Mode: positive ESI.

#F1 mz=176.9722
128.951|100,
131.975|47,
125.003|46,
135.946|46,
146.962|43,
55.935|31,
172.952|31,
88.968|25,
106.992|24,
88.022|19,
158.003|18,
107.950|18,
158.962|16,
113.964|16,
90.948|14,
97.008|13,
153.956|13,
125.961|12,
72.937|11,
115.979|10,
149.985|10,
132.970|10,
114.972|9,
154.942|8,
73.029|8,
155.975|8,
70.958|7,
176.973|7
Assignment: Likely inorganic or metal-containing ion. Observed at 1.6 min.

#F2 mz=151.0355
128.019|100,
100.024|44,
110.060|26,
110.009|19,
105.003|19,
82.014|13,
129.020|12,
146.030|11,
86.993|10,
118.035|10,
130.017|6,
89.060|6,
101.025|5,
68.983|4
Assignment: Likely magnesium adduct ion: MgC5H7N2O2+. This scan alone may not settle the call. Observed at 1.6 min.

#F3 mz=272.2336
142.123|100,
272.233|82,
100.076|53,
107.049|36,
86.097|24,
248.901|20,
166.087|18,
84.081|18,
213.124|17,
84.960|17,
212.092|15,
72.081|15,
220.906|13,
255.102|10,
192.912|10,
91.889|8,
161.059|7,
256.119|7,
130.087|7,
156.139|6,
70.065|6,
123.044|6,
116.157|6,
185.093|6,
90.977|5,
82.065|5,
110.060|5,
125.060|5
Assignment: Tentative composition C14H30N3O2+. Observed at 1.4 min.
Possible structures for C14H29N3O2 [M+H]+ (probability): 2-amino-3-methyl-N-(4-morpholin-4-ylbutyl)pentanamide, CCC(C)C(N)C(=O)NCCCCN1CCOCC1, p=0.39 | not listed, p=0.61
Annotated peaks: 272.233 = C14H30N3O2+ (precursor) | 156.139 = C9H18NO+ | 142.123 = C8H16NO+ | 130.087 = C6H12NO2+ | 125.060 = C7H9O2+ | 123.044 = C7H7O2+ | 110.060 = C6H8NO+ | 107.049 = C7H7O+ | 100.076 = C5H10NO+ | 86.097 = C5H12N+ | 84.081 = C5H10N+ | 82.065 = C5H8N+ | 72.081 = C4H10N+ | 70.065 = C4H8N+

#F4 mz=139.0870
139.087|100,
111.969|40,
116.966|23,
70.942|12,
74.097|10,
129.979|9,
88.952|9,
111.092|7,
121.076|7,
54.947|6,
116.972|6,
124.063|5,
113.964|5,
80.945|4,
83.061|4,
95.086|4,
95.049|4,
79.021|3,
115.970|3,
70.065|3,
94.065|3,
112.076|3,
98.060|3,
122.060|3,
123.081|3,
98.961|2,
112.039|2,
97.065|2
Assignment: Tentative composition C7H11N2O+. This scan alone may not settle the call. Observed at 1.4 min.

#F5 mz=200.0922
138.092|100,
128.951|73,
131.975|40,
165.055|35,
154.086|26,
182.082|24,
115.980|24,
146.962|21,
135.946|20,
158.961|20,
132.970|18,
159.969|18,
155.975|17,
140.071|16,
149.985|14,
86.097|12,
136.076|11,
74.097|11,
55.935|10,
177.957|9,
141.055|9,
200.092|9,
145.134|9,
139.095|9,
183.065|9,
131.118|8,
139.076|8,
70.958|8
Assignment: Tentative composition C9H14NO4+. This scan alone may not settle the call. Much of the strong signal is not assigned to this ion. Observed at 1.5 min.

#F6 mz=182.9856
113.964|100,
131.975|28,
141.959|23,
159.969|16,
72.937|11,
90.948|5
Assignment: Likely inorganic or metal-containing ion. Observed at 1.5 min.

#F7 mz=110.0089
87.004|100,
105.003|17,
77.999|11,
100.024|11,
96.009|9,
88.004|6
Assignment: Likely magnesium adduct ion: MgC3H4NO2+. Observed at 1.3 min.

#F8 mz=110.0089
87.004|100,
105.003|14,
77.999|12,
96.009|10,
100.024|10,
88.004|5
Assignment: Likely magnesium adduct ion: MgC3H4NO2+. Observed at 1.5 min.

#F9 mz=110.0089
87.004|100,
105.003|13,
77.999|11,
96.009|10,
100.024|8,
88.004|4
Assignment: Likely magnesium adduct ion: MgC3H4NO2+. Observed at 1.7 min.

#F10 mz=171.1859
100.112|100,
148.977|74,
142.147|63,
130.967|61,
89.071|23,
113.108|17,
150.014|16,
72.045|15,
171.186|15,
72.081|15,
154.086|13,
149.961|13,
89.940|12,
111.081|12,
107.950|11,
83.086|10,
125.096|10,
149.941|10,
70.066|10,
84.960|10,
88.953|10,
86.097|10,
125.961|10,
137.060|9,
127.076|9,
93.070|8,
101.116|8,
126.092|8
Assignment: C10H23N2+; most likely C10H22N2 as [M+H]+. No structure assigned. Much of the strong signal is not assigned to this ion. Observed at 1.5 min.

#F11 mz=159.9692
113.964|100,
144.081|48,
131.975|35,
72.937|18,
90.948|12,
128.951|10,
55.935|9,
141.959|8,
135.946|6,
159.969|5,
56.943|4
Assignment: Likely inorganic or metal-containing ion. Observed at 1.3 min.

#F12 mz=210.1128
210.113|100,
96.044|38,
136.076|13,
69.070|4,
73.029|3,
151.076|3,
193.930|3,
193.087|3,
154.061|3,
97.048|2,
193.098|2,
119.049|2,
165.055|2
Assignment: Tentative composition C11H16NO3+. Observed at 1.5 min.
Possible structures for C11H15NO3 [M+H]+ (probability): 6-(4-oxo-1-pyridinyl)hexanoic acid, O=C(O)CCCCCn1ccc(=O)cc1, p=0.11 | 2-(3-hydroxypyridin-1-ium-1-yl)-4-methylpentanoate, CC(C)CC(C(=O)[O-])[n+]1cccc(O)c1, p=0.09 | not listed, p=0.80
Annotated peaks: 210.113 = C11H16NO3+ (precursor) | 193.087 = C11H13O3+ (loss of NH3) | 165.055 = C9H9O3+ (loss of C2H7N) | 151.076 = C9H11O2+ (loss of C2H5NO) | 136.076 = C8H10NO+ (loss of C3H6O2) | 119.049 = C8H7O+ (loss of C3H9NO2) | 96.044 = C5H6NO+ | 73.029 = C3H5O2+ | 69.070 = C5H9+

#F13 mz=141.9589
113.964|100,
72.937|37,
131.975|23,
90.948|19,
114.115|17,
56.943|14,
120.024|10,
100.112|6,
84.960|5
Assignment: Likely inorganic or metal-containing ion. Observed at 1.6 min.

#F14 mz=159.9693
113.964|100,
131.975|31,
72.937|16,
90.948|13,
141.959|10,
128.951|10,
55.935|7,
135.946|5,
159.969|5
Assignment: Likely inorganic or metal-containing ion. Observed at 1.7 min.

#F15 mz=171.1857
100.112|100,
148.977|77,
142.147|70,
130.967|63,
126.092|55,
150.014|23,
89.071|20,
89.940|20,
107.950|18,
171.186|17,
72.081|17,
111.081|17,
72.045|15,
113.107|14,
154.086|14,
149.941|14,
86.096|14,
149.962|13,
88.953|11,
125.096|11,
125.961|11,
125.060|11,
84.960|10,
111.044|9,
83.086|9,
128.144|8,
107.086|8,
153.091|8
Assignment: C10H23N2+; most likely C10H22N2 as [M+H]+. No structure assigned. Much of the strong signal is not assigned to this ion. Observed at 1.7 min.

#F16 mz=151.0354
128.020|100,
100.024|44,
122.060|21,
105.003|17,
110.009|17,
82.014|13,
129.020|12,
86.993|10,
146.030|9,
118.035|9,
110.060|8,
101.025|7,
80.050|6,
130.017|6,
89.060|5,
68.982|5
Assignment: Likely magnesium adduct ion: MgC5H7N2O2+. Observed at 1.3 min.

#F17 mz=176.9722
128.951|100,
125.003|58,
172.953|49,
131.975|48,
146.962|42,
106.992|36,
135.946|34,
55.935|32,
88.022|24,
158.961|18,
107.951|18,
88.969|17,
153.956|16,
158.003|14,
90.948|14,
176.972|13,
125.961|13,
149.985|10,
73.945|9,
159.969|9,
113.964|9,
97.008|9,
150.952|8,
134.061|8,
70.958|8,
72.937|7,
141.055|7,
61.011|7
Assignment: Likely inorganic or metal-containing ion. Observed at 1.5 min.

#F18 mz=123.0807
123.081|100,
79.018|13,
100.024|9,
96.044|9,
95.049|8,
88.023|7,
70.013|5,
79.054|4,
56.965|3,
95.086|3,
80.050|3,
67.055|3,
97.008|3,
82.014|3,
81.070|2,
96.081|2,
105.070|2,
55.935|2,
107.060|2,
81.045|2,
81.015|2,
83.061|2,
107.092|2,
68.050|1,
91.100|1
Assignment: C8H11O+; most likely C8H10O as [M+H]+. No structure assigned. Observed at 1.5 min.

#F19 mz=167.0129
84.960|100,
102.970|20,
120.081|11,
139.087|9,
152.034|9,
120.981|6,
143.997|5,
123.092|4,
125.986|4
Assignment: Likely calcium adduct ion: CaC5H7N2O2+. Observed at 1.3 min.

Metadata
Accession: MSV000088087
